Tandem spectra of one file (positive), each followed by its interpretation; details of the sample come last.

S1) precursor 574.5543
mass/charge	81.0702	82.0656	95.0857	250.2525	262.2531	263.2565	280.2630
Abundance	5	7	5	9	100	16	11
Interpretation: Probably Cer 38:2;O2, C38H73NO3, as [M+H-H2O]+. (p = 0.71). Eluted at 5.8 min.
Peaks: 81.0702 C6H9+ | 82.0656 C5H8N+ | 95.0857 C7H11+ | 250.2525 C17H32N+ | 262.2531 C18H32N+ | 280.2630 C18H34NO+

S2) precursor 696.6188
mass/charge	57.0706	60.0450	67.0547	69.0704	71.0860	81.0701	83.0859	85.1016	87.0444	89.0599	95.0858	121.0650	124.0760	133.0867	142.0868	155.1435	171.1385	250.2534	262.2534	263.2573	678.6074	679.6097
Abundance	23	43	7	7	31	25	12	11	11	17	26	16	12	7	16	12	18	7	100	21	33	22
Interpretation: Neutral losses: H2O to 678.6074. Fragments with one fitting formula: 171.1385 C10H19O2+, 155.1435 C10H19O+, 142.0868 C7H12NO2+, 133.0867 C6H13O3+, 124.0760 C7H10NO+, 95.0858 C7H11+, 89.0599 C4H9O2+, 87.0444 C4H7O2+, 85.1016 C6H13+, 83.0859 C6H11+, 81.0701 C6H9+, 71.0860 C5H11+, 69.0704 C5H9+, 67.0547 C5H7+, 60.0450 C2H6NO+, 57.0706 C4H9+. Possible markers: 89.0599 (polyethylene glycol unit). Eluted at 5.8 min.

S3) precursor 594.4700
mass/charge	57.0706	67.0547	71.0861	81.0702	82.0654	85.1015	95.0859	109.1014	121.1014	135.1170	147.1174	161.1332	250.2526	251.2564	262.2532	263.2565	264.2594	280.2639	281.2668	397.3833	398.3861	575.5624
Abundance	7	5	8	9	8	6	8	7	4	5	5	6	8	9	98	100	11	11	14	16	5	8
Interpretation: The ion is C35H64NO6+. This scan alone may not settle the call. Much of the strong signal is not assigned to this ion. Eluted at 5.8 min.

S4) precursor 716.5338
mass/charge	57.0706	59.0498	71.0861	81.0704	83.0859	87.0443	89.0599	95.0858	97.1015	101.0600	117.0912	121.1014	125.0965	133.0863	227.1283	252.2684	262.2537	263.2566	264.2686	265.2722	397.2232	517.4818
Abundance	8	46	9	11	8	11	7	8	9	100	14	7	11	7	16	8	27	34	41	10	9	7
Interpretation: Ion formula probably C39H74NO10+. This scan alone may not settle the call. (p = 0.85). Eluted at 5.8 min.
Peaks: 57.0706 C4H9+ | 59.0498 C3H7O+ | 71.0861 C5H11+ | 81.0704 C6H9+ | 83.0859 C6H11+ | 87.0443 C4H7O2+ | 95.0858 C7H11+ | 97.1015 C7H13+ | 101.0600 C5H9O2+ | 117.0912 C6H13O2+ | 121.1014 C9H13+ | 125.0965 C8H13O+ | 227.1283 C12H19O4+ | 252.2684 C17H34N+ | 262.2537 C18H32N+ | 264.2686 C18H34N+ | 517.4818 C31H65O5+

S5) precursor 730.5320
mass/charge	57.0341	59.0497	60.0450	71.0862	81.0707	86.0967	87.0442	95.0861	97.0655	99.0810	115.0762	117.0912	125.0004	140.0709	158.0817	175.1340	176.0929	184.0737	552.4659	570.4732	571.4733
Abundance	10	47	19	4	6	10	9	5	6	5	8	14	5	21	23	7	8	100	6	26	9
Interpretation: Fragments with one fitting formula: 158.0817 C7H12NO3+, 140.0709 C7H10NO2+, 117.0912 C6H13O2+, 115.0762 C6H11O2+, 97.0655 C6H9O+, 87.0442 C4H7O2+, 86.0967 C5H12N+, 81.0707 C6H9+, 60.0450 C2H6NO+, 59.0497 C3H7O+, 57.0341 C3H5O+. Ranked ion formulas (unconfirmed): C40H78NO6P2+ (score 0.16, explains 100%). Eluted at 5.8 min.

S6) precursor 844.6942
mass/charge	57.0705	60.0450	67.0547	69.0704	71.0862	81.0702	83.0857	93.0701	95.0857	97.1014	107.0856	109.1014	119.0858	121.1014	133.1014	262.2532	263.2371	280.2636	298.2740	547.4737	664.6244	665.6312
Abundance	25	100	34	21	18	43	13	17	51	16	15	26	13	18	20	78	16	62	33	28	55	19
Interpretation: Tentatively the lipid HexCer 42:1;O4 (C48H93NO10, [M+H]+). (p = 0.62). Eluted at 5.8 min.
Peaks: 57.0705 C4H9+ | 60.0450 C2H6NO+ | 67.0547 C5H7+ | 69.0704 C5H9+ | 71.0862 C5H11+ | 81.0702 C6H9+ | 83.0857 C6H11+ | 93.0701 C7H9+ | 95.0857 C7H11+ | 97.1014 C7H13+ | 107.0856 C8H11+ | 109.1014 C8H13+ | 119.0858 C9H11+ | 121.1014 C9H13+ | 133.1014 C10H13+ | 262.2532 C18H32N+ | 263.2371 C18H31O+ | 280.2636 C18H34NO+ | 298.2740 C18H36NO2+ | 664.6244 C42H82NO4+

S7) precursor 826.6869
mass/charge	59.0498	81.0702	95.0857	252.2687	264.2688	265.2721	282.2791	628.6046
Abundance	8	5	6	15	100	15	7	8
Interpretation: Fragments with one fitting formula: 95.0857 C7H11+, 81.0702 C6H9+, 59.0498 C3H7O+. Eluted at 5.9 min.

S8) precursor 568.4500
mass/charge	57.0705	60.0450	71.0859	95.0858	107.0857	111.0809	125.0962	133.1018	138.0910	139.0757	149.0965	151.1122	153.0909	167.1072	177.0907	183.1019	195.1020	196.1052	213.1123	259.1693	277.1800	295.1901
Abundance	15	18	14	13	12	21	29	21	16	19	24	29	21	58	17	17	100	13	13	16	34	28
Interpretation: Fragments with one fitting formula: 151.1122 C10H15O+, 149.0965 C10H13O+, 133.1018 C10H13+, 111.0809 C7H11O+, 107.0857 C8H11+, 95.0858 C7H11+, 71.0859 C5H11+, 60.0450 C2H6NO+, 57.0705 C4H9+. Ranked ion formulas (unconfirmed): C33H63NO4P+ (score 0.18, explains 100%). Eluted at 5.9 min.

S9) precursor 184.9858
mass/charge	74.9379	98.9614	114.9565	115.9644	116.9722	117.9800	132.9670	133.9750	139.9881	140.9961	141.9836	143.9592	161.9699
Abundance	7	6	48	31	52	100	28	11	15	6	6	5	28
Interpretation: Likely inorganic or metal-containing ion. (p = 0.80). Eluted at 5.9 min.

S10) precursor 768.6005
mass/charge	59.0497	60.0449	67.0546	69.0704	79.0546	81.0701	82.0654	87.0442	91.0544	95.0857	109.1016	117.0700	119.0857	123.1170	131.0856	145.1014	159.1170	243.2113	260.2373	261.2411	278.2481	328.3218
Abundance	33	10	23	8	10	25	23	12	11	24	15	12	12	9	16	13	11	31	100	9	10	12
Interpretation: Tentatively the lipid HexCer 38:3;O3 (C44H81NO9, [M+H]+). (p = 0.87). Eluted at 5.9 min.
Peaks: 59.0497 C3H7O+ | 60.0449 C2H6NO+ | 67.0546 C5H7+ | 69.0704 C5H9+ | 79.0546 C6H7+ | 81.0701 C6H9+ | 82.0654 C5H8N+ | 87.0442 C4H7O2+ | 91.0544 C7H7+ | 95.0857 C7H11+ | 109.1016 C8H13+ | 117.0700 C9H9+ | 119.0857 C9H11+ | 123.1170 C9H15+ | 131.0856 C10H11+ | 145.1014 C11H13+ | 159.1170 C12H15+ | 243.2113 C18H27+ | 260.2373 C18H30N+ | 278.2481 C18H32NO+ | 328.3218 C20H42NO2+

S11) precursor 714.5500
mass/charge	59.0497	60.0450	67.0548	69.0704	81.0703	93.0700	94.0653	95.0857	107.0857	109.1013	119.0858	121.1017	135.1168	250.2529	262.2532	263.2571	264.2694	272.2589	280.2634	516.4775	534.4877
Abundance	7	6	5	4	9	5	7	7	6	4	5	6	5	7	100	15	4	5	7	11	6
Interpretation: Tentatively the lipid HexCer 34:2;O3 (C40H75NO9, [M+H]+). (p = 0.62). Eluted at 5.9 min.
Peaks: 59.0497 C3H7O+ | 60.0450 C2H6NO+ | 67.0548 C5H7+ | 69.0704 C5H9+ | 81.0703 C6H9+ | 93.0700 C7H9+ | 94.0653 C6H8N+ | 95.0857 C7H11+ | 107.0857 C8H11+ | 109.1013 C8H13+ | 119.0858 C9H11+ | 121.1017 C9H13+ | 135.1168 C10H15+ | 250.2529 C17H32N+ | 262.2532 C18H32N+ | 264.2694 C18H34N+ | 272.2589 C16H34NO2+ | 280.2634 C18H34NO+ | 516.4775 C34H62NO2+ | 534.4877 C34H64NO3+

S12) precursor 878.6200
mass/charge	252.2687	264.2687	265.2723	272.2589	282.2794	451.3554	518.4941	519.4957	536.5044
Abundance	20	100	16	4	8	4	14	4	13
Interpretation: Tentatively the lipid Hex2Cer 34:1;O3 (C46H87NO14, [M+H]+). (p = 0.72). Eluted at 5.9 min.
Peaks: 252.2687 C17H34N+ | 264.2687 C18H34N+ | 272.2589 C16H34NO2+ | 282.2794 C18H36NO+ | 451.3554 C31H47O2+ | 518.4941 C34H64NO2+ | 536.5044 C34H66NO3+

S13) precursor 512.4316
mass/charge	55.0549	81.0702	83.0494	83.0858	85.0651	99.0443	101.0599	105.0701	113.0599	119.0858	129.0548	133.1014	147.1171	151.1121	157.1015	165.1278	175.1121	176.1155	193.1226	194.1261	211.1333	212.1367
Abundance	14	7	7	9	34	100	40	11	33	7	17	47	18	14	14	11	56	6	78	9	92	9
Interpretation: Likely formula C30H54O5 ([M+NH4]+, ion C30H58NO5+). (p = 0.77). Eluted at 5.9 min.
Peaks: 55.0549 C4H7+ | 81.0702 C6H9+ | 83.0494 C5H7O+ | 83.0858 C6H11+ | 85.0651 C5H9O+ | 99.0443 C5H7O2+ | 101.0599 C5H9O2+ | 105.0701 C8H9+ | 113.0599 C6H9O2+ | 119.0858 C9H11+ | 129.0548 C6H9O3+ | 133.1014 C10H13+ | 147.1171 C11H15+ | 151.1121 C10H15O+ | 157.1015 C12H13+ | 165.1278 C11H17O+ | 175.1121 C12H15O+ | 193.1226 C12H17O2+ | 211.1333 C12H19O3+

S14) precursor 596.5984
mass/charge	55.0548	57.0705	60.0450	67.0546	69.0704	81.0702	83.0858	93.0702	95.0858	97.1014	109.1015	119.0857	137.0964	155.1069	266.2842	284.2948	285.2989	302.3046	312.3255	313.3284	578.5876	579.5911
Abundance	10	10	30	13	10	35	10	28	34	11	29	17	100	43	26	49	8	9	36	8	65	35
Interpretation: Tentatively the lipid Cer 38:0;O2 (C38H77NO3, [M+H]+). (p = 0.55). Eluted at 5.9 min.
Peaks: 55.0548 C4H7+ | 57.0705 C4H9+ | 60.0450 C2H6NO+ | 67.0546 C5H7+ | 69.0704 C5H9+ | 81.0702 C6H9+ | 83.0858 C6H11+ | 93.0702 C7H9+ | 95.0858 C7H11+ | 97.1014 C7H13+ | 109.1015 C8H13+ | 119.0857 C9H11+ | 137.0964 C9H13O+ | 155.1069 C9H15O2+ | 266.2842 C18H36N+ | 284.2948 C18H38NO+ | 302.3046 C18H40NO2+ | 312.3255 C20H42NO+ | 578.5876 C38H76NO2+ (H2O lost)

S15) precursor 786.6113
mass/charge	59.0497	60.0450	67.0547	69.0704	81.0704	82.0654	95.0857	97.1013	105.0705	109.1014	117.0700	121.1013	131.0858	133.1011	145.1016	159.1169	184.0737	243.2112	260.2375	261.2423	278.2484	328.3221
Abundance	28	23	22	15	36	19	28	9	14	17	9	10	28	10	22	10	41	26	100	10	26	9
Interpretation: Fragments with one fitting formula: 159.1169 C12H15+, 145.1016 C11H13+, 133.1011 C10H13+, 131.0858 C10H11+, 121.1013 C9H13+, 117.0700 C9H9+, 109.1014 C8H13+, 105.0705 C8H9+, 97.1013 C7H13+, 95.0857 C7H11+, 82.0654 C5H8N+, 81.0704 C6H9+, 69.0704 C5H9+, 67.0547 C5H7+, 60.0450 C2H6NO+, 59.0497 C3H7O+. Eluted at 5.9 min.

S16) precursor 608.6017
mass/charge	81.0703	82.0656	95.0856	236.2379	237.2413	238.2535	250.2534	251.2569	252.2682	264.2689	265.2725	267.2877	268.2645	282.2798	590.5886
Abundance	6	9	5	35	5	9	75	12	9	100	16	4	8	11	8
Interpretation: Likely formula C39H77NO3 ([M+H]+, ion C39H78NO3+). Class: Sphingolipids. (p = 0.92). Eluted at 5.9 min.
Peaks: 81.0703 C6H9+ | 82.0656 C5H8N+ | 95.0856 C7H11+ | 236.2379 C16H30N+ | 238.2535 C16H32N+ | 250.2534 C17H32N+ | 252.2682 C17H34N+ | 264.2689 C18H34N+ | 268.2645 C17H34NO+ | 282.2798 C18H36NO+ | 590.5886 C39H76NO2+ (H2O lost)

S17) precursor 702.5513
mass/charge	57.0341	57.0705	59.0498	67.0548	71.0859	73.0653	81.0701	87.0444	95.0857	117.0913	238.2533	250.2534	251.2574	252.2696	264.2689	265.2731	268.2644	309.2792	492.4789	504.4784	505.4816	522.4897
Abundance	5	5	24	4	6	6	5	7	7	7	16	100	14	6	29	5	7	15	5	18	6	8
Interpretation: Likely formula C39H75NO9 ([M+H]+, ion C39H76NO9+). (p = 0.99). Eluted at 5.9 min.
Peaks: 57.0341 C3H5O+ | 57.0705 C4H9+ | 59.0498 C3H7O+ | 67.0548 C5H7+ | 71.0859 C5H11+ | 73.0653 C4H9O+ | 81.0701 C6H9+ | 87.0444 C4H7O2+ | 95.0857 C7H11+ | 117.0913 C6H13O2+ | 238.2533 C16H32N+ | 250.2534 C17H32N+ | 252.2696 C17H34N+ | 264.2689 C18H34N+ | 268.2644 C17H34NO+ | 309.2792 C20H37O2+ | 492.4789 C32H62NO2+ | 504.4784 C33H62NO2+ | 522.4897 C33H64NO3+

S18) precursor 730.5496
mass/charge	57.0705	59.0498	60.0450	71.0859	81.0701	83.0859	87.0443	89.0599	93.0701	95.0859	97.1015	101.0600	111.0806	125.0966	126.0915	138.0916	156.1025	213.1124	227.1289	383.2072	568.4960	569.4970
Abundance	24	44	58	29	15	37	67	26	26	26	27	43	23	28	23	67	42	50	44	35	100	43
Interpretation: Neutral losses: C6H10O5 to 568.4960. Fragments with one fitting formula: 156.1025 C8H14NO2+, 138.0916 C8H12NO+, 125.0966 C8H13O+, 101.0600 C5H9O2+, 97.1015 C7H13+, 95.0859 C7H11+, 93.0701 C7H9+, 89.0599 C4H9O2+, 87.0443 C4H7O2+, 83.0859 C6H11+, 81.0701 C6H9+, 71.0859 C5H11+, 60.0450 C2H6NO+, 59.0498 C3H7O+, 57.0705 C4H9+. Possible markers: 89.0599 (polyethylene glycol unit). Ranked ion formulas (unconfirmed): C40H76NO10+ (score 0.31, explains 95%). Eluted at 5.9 min.

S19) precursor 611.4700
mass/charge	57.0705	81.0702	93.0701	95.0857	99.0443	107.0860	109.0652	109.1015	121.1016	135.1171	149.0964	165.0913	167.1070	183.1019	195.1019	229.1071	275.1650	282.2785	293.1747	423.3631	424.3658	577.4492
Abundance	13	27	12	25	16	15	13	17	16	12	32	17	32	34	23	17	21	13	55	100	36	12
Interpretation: Fragments with one fitting formula: 149.0964 C10H13O+, 135.1171 C10H15+, 121.1016 C9H13+, 109.1015 C8H13+, 109.0652 C7H9O+, 107.0860 C8H11+, 99.0443 C5H7O2+, 95.0857 C7H11+, 93.0701 C7H9+, 81.0702 C6H9+, 57.0705 C4H9+. Eluted at 5.9 min.

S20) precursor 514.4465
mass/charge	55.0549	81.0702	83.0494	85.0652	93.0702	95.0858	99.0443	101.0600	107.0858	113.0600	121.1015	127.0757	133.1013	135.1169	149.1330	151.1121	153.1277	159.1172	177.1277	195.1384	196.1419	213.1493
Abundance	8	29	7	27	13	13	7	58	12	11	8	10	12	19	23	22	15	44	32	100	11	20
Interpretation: Ranked ion formulas (unconfirmed): C30H60NO5+ (score 0.89, explains 96%). Assuming C30H60NO5+: fragment formulas: 213.1493 C12H21O3+, 195.1384 C12H19O2+, 177.1277 C12H17O+, 159.1172 C12H15+, 153.1277 C10H17O+, 151.1121 C10H15O+, 149.1330 C11H17+, 135.1169 C10H15+, 133.1013 C10H13+, 127.0757 C7H11O2+, 121.1015 C9H13+, 113.0600 C6H9O2+, 107.0858 C8H11+, 101.0600 C5H9O2+, 99.0443 C5H7O2+, 95.0858 C7H11+, 93.0702 C7H9+, 85.0652 C5H9O+, 83.0494 C5H7O+, 81.0702 C6H9+, 55.0549 C4H7+. Eluted at 6.0 min.

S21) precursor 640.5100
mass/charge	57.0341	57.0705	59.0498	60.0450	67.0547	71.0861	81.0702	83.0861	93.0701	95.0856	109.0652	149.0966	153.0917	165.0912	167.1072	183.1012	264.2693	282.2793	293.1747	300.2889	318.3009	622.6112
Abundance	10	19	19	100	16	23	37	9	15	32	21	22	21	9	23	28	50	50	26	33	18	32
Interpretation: Fragments with one fitting formula: 149.0966 C10H13O+, 109.0652 C7H9O+, 95.0856 C7H11+, 93.0701 C7H9+, 83.0861 C6H11+, 81.0702 C6H9+, 71.0861 C5H11+, 67.0547 C5H7+, 60.0450 C2H6NO+, 59.0498 C3H7O+, 57.0705 C4H9+, 57.0341 C3H5O+. Eluted at 6.0 min.

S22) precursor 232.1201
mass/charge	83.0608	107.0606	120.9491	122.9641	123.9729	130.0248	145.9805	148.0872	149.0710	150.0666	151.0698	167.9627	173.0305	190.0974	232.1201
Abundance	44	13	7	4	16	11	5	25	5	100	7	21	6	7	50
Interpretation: Likely formula C11H13N5O ([M+H]+, ion C11H14N5O+). (p = 0.84). Eluted at 6.0 min.
Peaks: 83.0608 C4H7N2+ | 107.0606 C6H7N2+ | 148.0872 C8H10N3+ (C3H4N2O lost) | 149.0710 C8H9N2O+ (C3H5N3 lost) | 150.0666 C7H8N3O+ (C4H6N2 lost) | 190.0974 C10H12N3O+ (CH2N2 lost) | 232.1201 C11H14N5O+ precursor

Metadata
Source: Homo sapiens
Mass spectrometer: Q Exactive
Time: day 4
Material: feces
Method: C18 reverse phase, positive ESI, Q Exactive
Extract: ethanol-water (9:1)
Accession: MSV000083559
